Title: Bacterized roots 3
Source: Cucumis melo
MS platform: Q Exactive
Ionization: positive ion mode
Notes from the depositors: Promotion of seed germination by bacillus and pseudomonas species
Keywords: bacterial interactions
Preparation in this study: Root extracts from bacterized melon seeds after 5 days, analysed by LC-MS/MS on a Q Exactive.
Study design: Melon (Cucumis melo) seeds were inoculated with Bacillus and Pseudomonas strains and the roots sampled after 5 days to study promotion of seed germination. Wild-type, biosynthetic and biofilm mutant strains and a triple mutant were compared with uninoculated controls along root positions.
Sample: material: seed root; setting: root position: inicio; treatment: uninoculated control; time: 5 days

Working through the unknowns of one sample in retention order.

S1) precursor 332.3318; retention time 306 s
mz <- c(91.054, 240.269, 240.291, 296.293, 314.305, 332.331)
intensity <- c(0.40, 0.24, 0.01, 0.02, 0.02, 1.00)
label <- c("C7H7+", "C16H34N+ (C7H8 lost)", NA, NA, NA, "precursor")
Annotation: [M]+ of C23H42N; probably Benzyl-dimethyl-tetradecylammonium, CCCCCCCCCCCCCC[N+](C)(C)Cc1ccccc1 or a near isomer.
Structure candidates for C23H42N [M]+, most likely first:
Benzyl-dimethyl-tetradecylammonium, CCCCCCCCCCCCCC[N+](C)(C)Cc1ccccc1, p=0.86
something else, p=0.14

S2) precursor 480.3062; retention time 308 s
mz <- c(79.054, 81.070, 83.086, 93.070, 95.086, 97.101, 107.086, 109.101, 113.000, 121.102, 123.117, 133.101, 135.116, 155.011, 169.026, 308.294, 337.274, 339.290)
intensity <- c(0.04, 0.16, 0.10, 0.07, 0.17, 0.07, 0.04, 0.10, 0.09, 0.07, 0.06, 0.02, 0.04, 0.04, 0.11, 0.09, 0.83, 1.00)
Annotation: Small ions: 123.117 C9H15+, 121.102 C9H13+, 109.101 C8H13+, 97.101 C7H13+, 95.086 C7H11+, 93.070 C7H9+, 83.086 C6H11+, 81.070 C6H9+.

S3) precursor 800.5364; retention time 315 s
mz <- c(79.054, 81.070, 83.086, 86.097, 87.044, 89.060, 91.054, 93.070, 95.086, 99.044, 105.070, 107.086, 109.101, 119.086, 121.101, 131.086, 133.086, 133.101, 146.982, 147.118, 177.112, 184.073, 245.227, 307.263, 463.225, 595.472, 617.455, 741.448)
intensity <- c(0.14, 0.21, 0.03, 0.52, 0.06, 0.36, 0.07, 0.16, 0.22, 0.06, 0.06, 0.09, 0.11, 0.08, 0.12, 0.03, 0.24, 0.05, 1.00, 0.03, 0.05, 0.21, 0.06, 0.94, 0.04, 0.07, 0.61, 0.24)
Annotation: Small ions: 133.101 C10H13+, 133.086 C6H13O3+, 121.101 C9H13+, 119.086 C9H11+, 109.101 C8H13+, 107.086 C8H11+, 105.070 C8H9+, 99.044 C5H7O2+, 95.086 C7H11+, 93.070 C7H9+, 91.054 C7H7+, 89.060 C4H9O2+, 87.044 C4H7O2+, 86.097 C5H12N+, 81.070 C6H9+, 79.054 C6H7+.

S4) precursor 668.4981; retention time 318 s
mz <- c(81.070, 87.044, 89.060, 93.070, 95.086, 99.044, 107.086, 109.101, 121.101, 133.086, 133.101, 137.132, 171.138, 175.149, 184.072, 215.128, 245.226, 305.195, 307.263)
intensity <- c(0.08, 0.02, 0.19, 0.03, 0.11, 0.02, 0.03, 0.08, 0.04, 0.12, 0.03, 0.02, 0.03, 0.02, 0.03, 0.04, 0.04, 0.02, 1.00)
label <- c("C6H9+", NA, "C4H9O2+", NA, "C7H11+", NA, NA, "C8H13+", "C9H13+", "C6H13O3+", NA, NA, NA, NA, NA, "C11H19O4+", "C18H29+", NA, "C20H35O2+")
Annotation: Likely formula C34H66O11 ([M+NH4]+, ion C34H70NO11+).
Structure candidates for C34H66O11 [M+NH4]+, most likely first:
CCCCCCC(O)CC=CCCCCCCCC(=O)OCCOCCOCCOCCOCCOCCOCCOCCO (in silico), p=0.12
something else, p=0.88

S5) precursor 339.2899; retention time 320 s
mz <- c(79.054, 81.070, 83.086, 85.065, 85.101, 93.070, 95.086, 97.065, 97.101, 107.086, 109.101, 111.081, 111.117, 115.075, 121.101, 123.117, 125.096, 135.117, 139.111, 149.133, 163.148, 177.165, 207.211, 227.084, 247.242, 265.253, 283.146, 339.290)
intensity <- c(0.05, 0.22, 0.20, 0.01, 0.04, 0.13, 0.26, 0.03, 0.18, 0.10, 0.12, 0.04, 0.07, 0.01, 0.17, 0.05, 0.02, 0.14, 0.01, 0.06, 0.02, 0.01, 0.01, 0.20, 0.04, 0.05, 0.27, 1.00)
label <- c("C6H7+", "C6H9+", "C6H11+", "C5H9O+", "C6H13+", "C7H9+", "C7H11+", "C6H9O+", "C7H13+", "C8H11+", "C8H13+", "C7H11O+", "C8H15+", "C6H11O2+", "C9H13+", "C9H15+", "C8H13O+", "C10H15+", "C9H15O+", "C11H17+ (C10H22O3 lost)", "C12H19+ (C9H20O3 lost)", "C13H21+ (C8H18O3 lost)", NA, NA, "C18H31+ (C3H8O3 lost)", "C18H33O+ (C3H6O2 lost)", NA, "precursor")
Annotation: Ion formula C21H39O3+; adduct and structure open. Class: Glycerolipids.

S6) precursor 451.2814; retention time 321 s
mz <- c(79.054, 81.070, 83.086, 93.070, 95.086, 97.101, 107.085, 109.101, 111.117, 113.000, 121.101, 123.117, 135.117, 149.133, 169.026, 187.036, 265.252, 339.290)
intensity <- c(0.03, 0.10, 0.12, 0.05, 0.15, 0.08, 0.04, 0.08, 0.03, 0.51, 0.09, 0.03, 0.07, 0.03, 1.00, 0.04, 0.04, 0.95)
label <- c(NA, "C6H9+", "C6H11+", "C7H9+", "C7H11+", "C7H13+", "C8H11+", "C8H13+", NA, "CH6O4P+", "C9H13+", NA, "C10H15+", NA, "C4H10O5P+", NA, "C18H33O+ (C4H11O6P lost)", "C21H39O3+ (CH5O4P lost)")
Annotation: [M+H]+ of C22H43O7P; a weak lead is CCCCCCCCC=CCCCCCCCC(=O)OCC(O)COP(=O)(O)OC or something close to it. Class: Glycerophospholipids.
Structure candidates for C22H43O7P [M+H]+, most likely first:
CCCCCCCCC=CCCCCCCCC(=O)OCC(O)COP(=O)(O)OC, p=0.63
CCCCCCCCC=CCCCCCCCC(=O)OC(CO)COP(=O)(O)OC, p=0.08
something else, p=0.29

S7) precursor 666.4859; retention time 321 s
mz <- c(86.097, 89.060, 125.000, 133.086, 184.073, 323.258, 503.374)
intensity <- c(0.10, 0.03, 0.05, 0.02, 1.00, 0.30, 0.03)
label <- c("C5H12N+", NA, "C2H6O4P+", NA, "C5H15NO4P+", "C20H35O3+", NA)
Annotation: A weak lead: LPC 30:4, C38H70NO7P, [M+H-H2O]+.

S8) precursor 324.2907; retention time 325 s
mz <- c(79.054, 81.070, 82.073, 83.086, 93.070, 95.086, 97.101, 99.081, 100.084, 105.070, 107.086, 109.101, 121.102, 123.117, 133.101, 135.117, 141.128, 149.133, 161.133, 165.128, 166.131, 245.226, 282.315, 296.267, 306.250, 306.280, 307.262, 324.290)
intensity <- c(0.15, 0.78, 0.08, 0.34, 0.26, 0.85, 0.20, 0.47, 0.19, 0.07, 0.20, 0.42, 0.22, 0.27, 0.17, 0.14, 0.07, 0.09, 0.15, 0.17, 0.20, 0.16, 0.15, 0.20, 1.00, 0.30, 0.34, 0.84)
label <- c("C6H7+", "C6H9+", NA, "C6H11+", "C7H9+", "C7H11+", "C7H13+", "C6H11O+", NA, "C8H9+", "C8H11+", "C8H13+", "C9H13+", "C9H15+", "C10H13+ (C10H25NO2 lost)", "C10H15+ (C10H23NO2 lost)", "C9H17O+ (C11H21NO lost)", "C11H17+ (C9H21NO2 lost)", "C12H17+ (C8H21NO2 lost)", "C11H17O+ (C9H21NO lost)", NA, "C18H29+ (C2H9NO2 lost)", NA, NA, NA, "C20H36NO+ (H2O lost)", NA, "precursor")
Annotation: Ion formula C20H38NO2+; adduct and structure open.

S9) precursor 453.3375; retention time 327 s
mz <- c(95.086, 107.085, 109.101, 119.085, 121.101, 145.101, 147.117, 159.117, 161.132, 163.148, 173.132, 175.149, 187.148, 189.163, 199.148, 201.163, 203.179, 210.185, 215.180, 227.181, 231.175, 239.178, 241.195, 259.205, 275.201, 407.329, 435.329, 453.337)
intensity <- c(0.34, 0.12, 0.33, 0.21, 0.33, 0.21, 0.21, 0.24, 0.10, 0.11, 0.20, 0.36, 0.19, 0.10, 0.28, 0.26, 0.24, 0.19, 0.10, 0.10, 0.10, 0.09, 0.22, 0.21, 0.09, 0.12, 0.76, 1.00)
label <- c("C7H11+", "C8H11+", "C8H13+", "C9H11+", "C9H13+", "C11H13+", "C11H15+", "C12H15+", "C12H17+", "C12H19+", "C13H17+", "C13H19+", "C14H19+", "C14H21+", "C15H19+", "C15H21+", "C15H23+", NA, "C16H23+", NA, "C16H23O+", NA, "C18H25+", "C18H27O+ (C12H18O2 lost)", "C18H27O2+ (C12H18O lost)", NA, NA, "precursor")
Annotation: Ion formula C30H45O3+; adduct and structure open.

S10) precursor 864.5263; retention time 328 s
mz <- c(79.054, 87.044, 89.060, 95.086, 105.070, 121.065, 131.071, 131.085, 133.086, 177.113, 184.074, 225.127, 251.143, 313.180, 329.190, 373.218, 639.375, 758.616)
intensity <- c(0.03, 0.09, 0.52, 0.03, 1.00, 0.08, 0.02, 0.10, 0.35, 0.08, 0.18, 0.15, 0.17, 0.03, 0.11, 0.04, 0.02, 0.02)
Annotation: Small ions: 133.086 C6H13O3+, 131.085 C10H11+, 121.065 C8H9O+, 105.070 C8H9+, 89.060 C4H9O2+, 87.044 C4H7O2+.

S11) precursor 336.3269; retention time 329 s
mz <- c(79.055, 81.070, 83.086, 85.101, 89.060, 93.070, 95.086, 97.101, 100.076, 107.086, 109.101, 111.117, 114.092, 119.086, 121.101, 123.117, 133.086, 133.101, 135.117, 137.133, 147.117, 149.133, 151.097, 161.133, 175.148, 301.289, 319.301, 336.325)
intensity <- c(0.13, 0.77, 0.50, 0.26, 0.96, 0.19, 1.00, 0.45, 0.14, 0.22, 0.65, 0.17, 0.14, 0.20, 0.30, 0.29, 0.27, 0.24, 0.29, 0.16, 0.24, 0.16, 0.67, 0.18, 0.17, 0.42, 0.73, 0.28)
label <- c("C6H7+", "C6H9+", "C6H11+", "C6H13+", NA, "C7H9+", "C7H11+", "C7H13+", "C5H10NO+", "C8H11+", "C8H13+", "C8H15+", "C6H12NO+", "C9H11+", "C9H13+", "C9H15+", NA, "C10H13+", "C10H15+", "C10H17+ (C12H25NO lost)", "C11H15+ (C11H27NO lost)", "C11H17+ (C11H25NO lost)", NA, "C12H17+ (C10H25NO lost)", "C13H19+ (C9H23NO lost)", "C22H37+ (H2O + NH3 lost)", "C22H39O+ (NH3 lost)", "precursor")
Annotation: Best ion formula, uncertain: C22H42NO+.

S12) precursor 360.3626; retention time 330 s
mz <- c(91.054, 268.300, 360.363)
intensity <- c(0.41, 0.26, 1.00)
label <- c("C7H7+", "C18H38N+ (C7H8 lost)", "precursor")
Annotation: Cetalkonium, CCCCCCCCCCCCCCCC[N+](C)(C)Cc1ccccc1 or a close isomer (C25H46N, [M]+). Class: Benzene and substituted derivatives.
Structure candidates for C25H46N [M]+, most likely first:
Cetalkonium, CCCCCCCCCCCCCCCC[N+](C)(C)Cc1ccccc1, p=0.97
something else, p=0.03

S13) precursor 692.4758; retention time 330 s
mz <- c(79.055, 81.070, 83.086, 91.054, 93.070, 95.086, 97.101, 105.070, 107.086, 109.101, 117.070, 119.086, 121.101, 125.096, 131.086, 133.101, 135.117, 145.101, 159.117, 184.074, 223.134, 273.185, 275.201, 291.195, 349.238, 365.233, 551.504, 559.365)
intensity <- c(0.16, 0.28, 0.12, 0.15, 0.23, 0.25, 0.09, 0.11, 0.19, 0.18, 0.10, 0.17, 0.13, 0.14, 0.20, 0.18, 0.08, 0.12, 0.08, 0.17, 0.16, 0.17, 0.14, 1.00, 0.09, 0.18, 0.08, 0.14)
label <- c("C6H7+", "C6H9+", "C6H11+", "C7H7+", "C7H9+", "C7H11+", "C7H13+", "C8H9+", "C8H11+", "C8H13+", "C9H9+", "C9H11+", "C9H13+", "C8H13O+", "C10H11+", "C10H13+", "C10H15+", "C11H13+", "C12H15+", "C9H12O4+•", "C13H19O3+", "C18H25O2+", "C18H27O2+", "C18H27O3+", "C21H33O4+", "C21H33O5+", NA, "C33H51O7+ (C6H15NO2 lost)")
Annotation: Likely formula C39H62O9 ([M+NH4]+, ion C39H66NO9+).

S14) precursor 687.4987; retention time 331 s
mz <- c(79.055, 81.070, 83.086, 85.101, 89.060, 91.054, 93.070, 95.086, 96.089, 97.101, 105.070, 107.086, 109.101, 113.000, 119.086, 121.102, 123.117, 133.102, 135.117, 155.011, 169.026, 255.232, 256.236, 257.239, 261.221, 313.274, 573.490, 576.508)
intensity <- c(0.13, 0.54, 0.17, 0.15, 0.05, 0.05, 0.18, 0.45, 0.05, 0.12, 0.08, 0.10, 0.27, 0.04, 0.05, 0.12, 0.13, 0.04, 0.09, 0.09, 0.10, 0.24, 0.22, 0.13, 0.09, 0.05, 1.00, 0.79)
label <- c("C6H7+", "C6H9+", "C6H11+", "C6H13+", NA, "C7H7+", "C7H9+", "C7H11+", NA, "C7H13+", "C8H9+", "C8H11+", "C8H13+", "CH6O4P+", "C9H11+", "C9H13+", "C9H15+", "C10H13+", "C10H15+", "C3H8O5P+", "C4H10O5P+", "C16H31O2+", NA, NA, "C18H29O+", "C19H37O3+", "C37H65O4+ (CH7O4P lost)", NA)
Annotation: Best ion formula, uncertain: C38H72O8P+. Another ion of the same compound would help confirm this.

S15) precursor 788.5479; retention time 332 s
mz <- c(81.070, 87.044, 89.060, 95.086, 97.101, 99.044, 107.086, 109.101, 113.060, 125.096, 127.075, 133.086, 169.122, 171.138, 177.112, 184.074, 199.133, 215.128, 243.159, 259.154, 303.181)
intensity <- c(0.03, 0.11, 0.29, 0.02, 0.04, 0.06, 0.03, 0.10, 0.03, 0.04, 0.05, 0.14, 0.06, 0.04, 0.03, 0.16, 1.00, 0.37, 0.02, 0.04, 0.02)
label <- c(NA, "C4H7O2+", NA, NA, "C7H13+", "C5H7O2+", NA, "C8H13+", NA, NA, "C7H11O2+", NA, "C10H17O2+", "C10H19O2+", NA, "C5H15NO4P+", "C11H19O3+", "C11H19O4+", NA, "C13H23O5+", NA)
Annotation: Probably PS 36:2, C42H78NO10P, as [M+H]+.
